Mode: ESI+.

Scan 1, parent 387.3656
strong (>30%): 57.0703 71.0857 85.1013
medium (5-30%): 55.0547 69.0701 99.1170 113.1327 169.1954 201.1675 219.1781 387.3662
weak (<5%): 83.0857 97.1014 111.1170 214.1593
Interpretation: Likely formula C24H50OS ([M+H]+, ion C24H51OS+). (p = 0.80). Retention 3.8 min.
Possible structures for C24H50OS [M+H]+ (probability): 1-dodecylsulfinyldodecane, CCCCCCCCCCCCS(=O)CCCCCCCCCCCC: 0.49 | 5-dodecan-5-ylsulfinyldodecane, CCCCCCCC(CCCC)S(=O)C(CCCC)CCCCCCC: 0.06 | other: 0.45
Peaks: 55.0547: C4H7+ | 57.0703: C4H9+ | 69.0701: C5H9+ | 71.0857: C5H11+ | 83.0857: C6H11+ | 85.1013: C6H13+ | 97.1014: C7H13+ | 99.1170: C7H15+ | 113.1327: C8H17+ | 169.1954: C12H25+ | 201.1675: C12H25S+ | 219.1781: C12H27OS+ | 387.3662: C24H51OS+ (precursor)

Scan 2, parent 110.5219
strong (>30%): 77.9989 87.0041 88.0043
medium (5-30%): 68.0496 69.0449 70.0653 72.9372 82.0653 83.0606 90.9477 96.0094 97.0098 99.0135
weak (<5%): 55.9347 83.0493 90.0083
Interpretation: No confident formula. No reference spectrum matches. Retention 3.8 min.

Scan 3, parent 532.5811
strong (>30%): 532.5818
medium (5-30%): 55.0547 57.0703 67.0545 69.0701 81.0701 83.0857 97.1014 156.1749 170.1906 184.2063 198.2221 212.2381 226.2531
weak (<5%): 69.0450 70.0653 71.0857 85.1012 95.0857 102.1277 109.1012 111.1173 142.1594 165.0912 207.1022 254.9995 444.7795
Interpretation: Formula candidates: C37H74N+ (97% of fragment height). Assuming C37H74N+: peaks explained: 226.2531 C15H32N+, 212.2381 C14H30N+, 198.2221 C13H28N+, 184.2063 C12H26N+, 170.1906 C11H24N+, 156.1749 C10H22N+, 142.1594 C9H20N+, 111.1173 C8H15+, 109.1012 C8H13+, 102.1277 C6H16N+, 97.1014 C7H13+, 95.0857 C7H11+, 85.1012 C6H13+, 83.0857 C6H11+, 81.0701 C6H9+, 71.0857 C5H11+, 70.0653 C4H8N+, 69.0701 C5H9+, 67.0545 C5H7+, 57.0703 C4H9+, 55.0547 C4H7+. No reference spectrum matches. Retention 3.8 min.

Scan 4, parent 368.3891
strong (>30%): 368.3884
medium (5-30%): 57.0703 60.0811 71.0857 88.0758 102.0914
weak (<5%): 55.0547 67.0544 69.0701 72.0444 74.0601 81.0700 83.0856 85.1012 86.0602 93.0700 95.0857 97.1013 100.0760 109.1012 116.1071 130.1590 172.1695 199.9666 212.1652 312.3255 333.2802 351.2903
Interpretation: [M+H]+ of C24H49NO; a weak lead is tetracosanamide, CCCCCCCCCCCCCCCCCCCCCCCC(N)=O or something close to it. Class: Fatty Acyls. (p = 0.52). Retention 3.8 min.
Possible structures for C24H49NO [M+H]+ (probability): tetracosanamide, CCCCCCCCCCCCCCCCCCCCCCCC(N)=O: 0.38 | other: 0.62
Peaks: 55.0547: C4H7+ | 57.0703: C4H9+ | 60.0811: C3H10N+ | 67.0544: C5H7+ | 69.0701: C5H9+ | 71.0857: C5H11+ | 72.0444: C3H6NO+ | 74.0601: C3H8NO+ | 81.0700: C6H9+ | 83.0856: C6H11+ | 85.1012: C6H13+ | 86.0602: C4H8NO+ | 88.0758: C4H10NO+ | 93.0700: C7H9+ | 95.0857: C7H11+ | 97.1013: C7H13+ | 100.0760: C5H10NO+ | 102.0914: C5H12NO+ | 109.1012: C8H13+ | 116.1071: C6H14NO+ | 130.1590: C8H20N+ | 172.1695: C10H22NO+ | 368.3884: C24H50NO+ (precursor)

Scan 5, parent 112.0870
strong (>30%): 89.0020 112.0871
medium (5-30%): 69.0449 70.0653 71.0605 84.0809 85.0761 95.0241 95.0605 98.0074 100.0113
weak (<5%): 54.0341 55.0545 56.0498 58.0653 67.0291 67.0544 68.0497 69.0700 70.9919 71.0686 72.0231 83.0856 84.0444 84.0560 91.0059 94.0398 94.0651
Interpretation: Likely formula C5H9N3 ([M+H]+, ion C5H10N3+). Retention 3.9 min.

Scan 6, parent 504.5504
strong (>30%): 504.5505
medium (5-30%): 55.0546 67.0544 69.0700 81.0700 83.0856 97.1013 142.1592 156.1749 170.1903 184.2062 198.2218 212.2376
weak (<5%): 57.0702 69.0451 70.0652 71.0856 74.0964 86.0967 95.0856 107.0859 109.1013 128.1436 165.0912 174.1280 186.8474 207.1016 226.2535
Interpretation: Formula candidates: C35H70N+ (93% of fragment height). Assuming C35H70N+: main product ions: 226.2535 C15H32N+, 212.2376 C14H30N+, 198.2218 C13H28N+, 184.2062 C12H26N+, 170.1903 C11H24N+, 156.1749 C10H22N+, 142.1592 C9H20N+, 128.1436 C8H18N+, 109.1013 C8H13+, 107.0859 C8H11+, 97.1013 C7H13+, 95.0856 C7H11+, 86.0967 C5H12N+, 83.0856 C6H11+, 81.0700 C6H9+, 74.0964 C4H12N+, 71.0856 C5H11+, 70.0652 C4H8N+, 69.0700 C5H9+, 67.0544 C5H7+, 57.0702 C4H9+, 55.0546 C4H7+. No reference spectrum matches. Retention 3.6 min.

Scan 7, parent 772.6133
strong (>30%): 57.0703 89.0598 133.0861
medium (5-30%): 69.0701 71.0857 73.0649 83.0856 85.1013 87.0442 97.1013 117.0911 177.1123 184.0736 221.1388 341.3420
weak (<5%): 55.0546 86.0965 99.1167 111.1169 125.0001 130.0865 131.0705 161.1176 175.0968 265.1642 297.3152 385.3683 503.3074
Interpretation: [M+NH4]+ of C40H82O12; a weak lead is CCCCCCCCCCCCCCCCCCOCCOCCOCCOCCOCCOCCOCCOCCOCCOCCOCCO or something close to it. Class: Organooxygen compounds. (p = 0.58). Retention 3.5 min.
Possible structures for C40H82O12 [M+NH4]+ (probability): CCCCCCCCCCCCCCCCCCOCCOCCOCCOCCOCCOCCOCCOCCOCCOCCOCCO: 0.58 | other: 0.42
Peaks: 57.0703: C4H9+ | 69.0701: C5H9+ | 71.0857: C5H11+ | 73.0649: C4H9O+ | 83.0856: C6H11+ | 85.1013: C6H13+ | 87.0442: C4H7O2+ | 89.0598: C4H9O2+ | 97.1013: C7H13+ | 111.1169: C8H15+ | 117.0911: C6H13O2+ | 133.0861: C6H13O3+ | 177.1123: C8H17O4+ | 221.1388: C10H21O5+ | 341.3420: C22H45O2+ | 385.3683: C24H49O3+

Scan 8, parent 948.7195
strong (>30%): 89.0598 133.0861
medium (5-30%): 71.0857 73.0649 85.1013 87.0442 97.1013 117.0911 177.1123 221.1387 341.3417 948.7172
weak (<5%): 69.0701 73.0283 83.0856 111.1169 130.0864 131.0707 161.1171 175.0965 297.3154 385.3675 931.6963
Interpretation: Likely formula C48H98O16 ([M+NH4]+, ion C48H102NO16+). (p = 0.88). Retention 3.5 min.
Possible structures for C48H98O16 [M+NH4]+ (probability): CCCCCCCCCCCCCCCCCCOCCOCCOCCOCCOCCOCCOCCOCCOCCOCCOCCOCCOCCOCCOCCO: 0.48 | other: 0.52
Peaks: 69.0701: C5H9+ | 71.0857: C5H11+ | 73.0649: C4H9O+ | 83.0856: C6H11+ | 85.1013: C6H13+ | 87.0442: C4H7O2+ | 89.0598: C4H9O2+ | 97.1013: C7H13+ | 111.1169: C8H15+ | 117.0911: C6H13O2+ | 131.0707: C6H11O3+ | 133.0861: C6H13O3+ | 175.0965: C8H15O4+ | 177.1123: C8H17O4+ | 221.1387: C10H21O5+ | 341.3417: C22H45O2+ | 385.3675: C24H49O3+ | 948.7172: C48H102NO16+ (precursor)

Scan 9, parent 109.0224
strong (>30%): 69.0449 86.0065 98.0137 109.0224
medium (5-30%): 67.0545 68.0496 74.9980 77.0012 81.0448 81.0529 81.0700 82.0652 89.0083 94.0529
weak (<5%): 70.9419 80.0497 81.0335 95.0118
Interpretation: No confident formula. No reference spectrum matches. Retention 3.8 min.

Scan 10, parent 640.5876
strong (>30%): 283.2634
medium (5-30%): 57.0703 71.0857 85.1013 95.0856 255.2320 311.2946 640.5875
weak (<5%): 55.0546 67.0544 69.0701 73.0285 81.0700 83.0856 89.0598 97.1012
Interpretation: Best ion formula, uncertain: C39H78NO5+. Retention 3.5 min.
Peaks: 57.0703: C4H9+ | 69.0701: C5H9+ | 71.0857: C5H11+ | 85.1013: C6H13+ | 95.0856: C7H11+ | 255.2320: C16H31O2+ | 283.2634: C18H35O2+ | 311.2946: C20H39O2+ | 640.5875: C39H78NO5+ (precursor)

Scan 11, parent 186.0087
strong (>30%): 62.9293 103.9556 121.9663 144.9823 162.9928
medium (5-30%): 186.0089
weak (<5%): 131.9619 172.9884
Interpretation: Likely inorganic or metal-containing ion. (p = 0.80). Retention 3.9 min.

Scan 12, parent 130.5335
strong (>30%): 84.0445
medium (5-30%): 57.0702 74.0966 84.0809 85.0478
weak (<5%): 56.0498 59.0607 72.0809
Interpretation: No confident formula. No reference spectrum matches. Retention 3.8 min.

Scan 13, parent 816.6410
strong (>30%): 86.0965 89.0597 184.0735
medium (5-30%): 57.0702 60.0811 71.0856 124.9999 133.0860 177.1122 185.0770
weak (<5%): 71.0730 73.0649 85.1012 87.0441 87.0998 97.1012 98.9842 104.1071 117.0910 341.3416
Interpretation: By mass alone: 133.0860 C6H13O3+, 89.0597 C4H9O2+, 86.0965 C5H12N+, 71.0856 C5H11+, 60.0811 C3H10N+, 57.0702 C4H9+. No confident formula. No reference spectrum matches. Retention 3.5 min.

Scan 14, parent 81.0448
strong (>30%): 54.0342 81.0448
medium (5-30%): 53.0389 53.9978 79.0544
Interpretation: Likely formula C4H4N2 ([M+H]+, ion C4H5N2+). (p = 0.90). Retention 3.9 min.
Possible structures (probability): Pyrimidine, c1cncnc1 as [M+H]+: 0.18 | 1H-imidazol-5-ylmethanol, OCc1cnc[nH]1 as [M+H-H2O]+: 0.07 | Pyrazine, c1cnccn1 as [M+H]+: 0.03 | other: 0.72
Peaks: 54.0342: C3H4N+ (HCN lost) | 81.0448: C4H5N2+ (precursor)

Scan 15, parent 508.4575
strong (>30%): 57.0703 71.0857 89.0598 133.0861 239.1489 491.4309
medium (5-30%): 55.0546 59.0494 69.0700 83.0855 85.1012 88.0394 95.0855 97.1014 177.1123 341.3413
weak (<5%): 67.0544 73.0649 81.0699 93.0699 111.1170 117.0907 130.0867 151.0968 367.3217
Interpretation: [M+NH4]+ of C28H58O6; a weak lead is 2-[2-[2-[2-(2-octadecoxyethoxy)ethoxy]ethoxy]ethoxy]ethanol, CCCCCCCCCCCCCCCCCCOCCOCCOCCOCCOCCO or something close to it. Class: Organooxygen compounds. (p = 0.56). Retention 3.6 min.
Possible structures for C28H58O6 [M+NH4]+ (probability): 2-[2-[2-[2-(2-octadecoxyethoxy)ethoxy]ethoxy]ethoxy]ethanol, CCCCCCCCCCCCCCCCCCOCCOCCOCCOCCOCCO: 0.56 | other: 0.44
Peaks: 55.0546: C4H7+ | 57.0703: C4H9+ | 59.0494: C3H7O+ | 69.0700: C5H9+ | 71.0857: C5H11+ | 81.0699: C6H9+ | 83.0855: C6H11+ | 85.1012: C6H13+ | 95.0855: C7H11+ | 97.1014: C7H13+ | 239.1489: C10H23O6+ | 491.4309: C28H59O6+ (NH3 lost)

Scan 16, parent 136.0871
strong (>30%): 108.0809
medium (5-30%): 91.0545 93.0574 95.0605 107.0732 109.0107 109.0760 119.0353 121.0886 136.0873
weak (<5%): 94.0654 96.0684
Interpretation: Composition C7H10N3+; not identified further. Retention 3.9 min.

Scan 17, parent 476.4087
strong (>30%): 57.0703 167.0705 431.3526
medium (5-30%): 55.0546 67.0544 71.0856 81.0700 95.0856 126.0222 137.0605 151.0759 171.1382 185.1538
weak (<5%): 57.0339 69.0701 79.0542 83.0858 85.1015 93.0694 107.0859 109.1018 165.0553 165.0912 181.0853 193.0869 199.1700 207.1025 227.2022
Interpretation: By mass alone: 171.1382 C10H19O2+, 167.0705 C9H11O3+, 151.0759 C9H11O2+, 95.0856 C7H11+, 81.0700 C6H9+, 71.0856 C5H11+, 67.0544 C5H7+, 57.0703 C4H9+, 55.0546 C4H7+. No confident formula. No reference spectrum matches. Retention 3.8 min.

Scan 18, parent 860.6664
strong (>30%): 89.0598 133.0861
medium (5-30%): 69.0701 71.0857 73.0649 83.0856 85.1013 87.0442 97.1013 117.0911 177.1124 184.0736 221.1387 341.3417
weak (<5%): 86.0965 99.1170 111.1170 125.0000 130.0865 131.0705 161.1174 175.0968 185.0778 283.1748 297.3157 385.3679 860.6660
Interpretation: Likely formula C44H90O14 ([M+NH4]+, ion C44H94NO14+). (p = 0.85). Retention 3.5 min.
Possible structures for C44H90O14 [M+NH4]+ (probability): CCCCCCCCCCCCCCCCCCOCCOCCOCCOCCOCCOCCOCCOCCOCCOCCOCCOCCOCCO: 0.51 | other: 0.49
Peaks: 69.0701: C5H9+ | 71.0857: C5H11+ | 73.0649: C4H9O+ | 83.0856: C6H11+ | 85.1013: C6H13+ | 87.0442: C4H7O2+ | 89.0598: C4H9O2+ | 97.1013: C7H13+ | 111.1170: C8H15+ | 117.0911: C6H13O2+ | 133.0861: C6H13O3+ | 177.1124: C8H17O4+ | 184.0736: C9H12O4+• | 221.1387: C10H21O5+ | 341.3417: C22H45O2+ | 385.3679: C24H49O3+ | 860.6660: C44H94NO14+ (precursor)

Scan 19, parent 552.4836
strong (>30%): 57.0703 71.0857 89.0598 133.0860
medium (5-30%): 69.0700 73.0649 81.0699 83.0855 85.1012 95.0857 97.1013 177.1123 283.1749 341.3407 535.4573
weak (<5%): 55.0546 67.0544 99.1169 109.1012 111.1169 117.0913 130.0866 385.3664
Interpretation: [M+NH4]+ of C30H62O7; a weak lead is CCCCCCCCCCCCCCCCCCOCCOCCOCCOCCOCCOCCO or something close to it. Class: Organooxygen compounds. (p = 0.66). Retention 3.6 min.
Possible structures for C30H62O7 [M+NH4]+ (probability): CCCCCCCCCCCCCCCCCCOCCOCCOCCOCCOCCOCCO: 0.66 | other: 0.34
Peaks: 57.0703: C4H9+ | 69.0700: C5H9+ | 71.0857: C5H11+ | 73.0649: C4H9O+ | 81.0699: C6H9+ | 83.0855: C6H11+ | 85.1012: C6H13+ | 95.0857: C7H11+ | 97.1013: C7H13+ | 111.1169: C8H15+ | 283.1749: C12H27O7+ | 535.4573: C30H63O7+ (NH3 lost)

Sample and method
Instrument: Q Exactive
Run type: blank
Method: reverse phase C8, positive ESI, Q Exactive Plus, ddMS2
Study: Mice GIMap Large-Intestine Positive
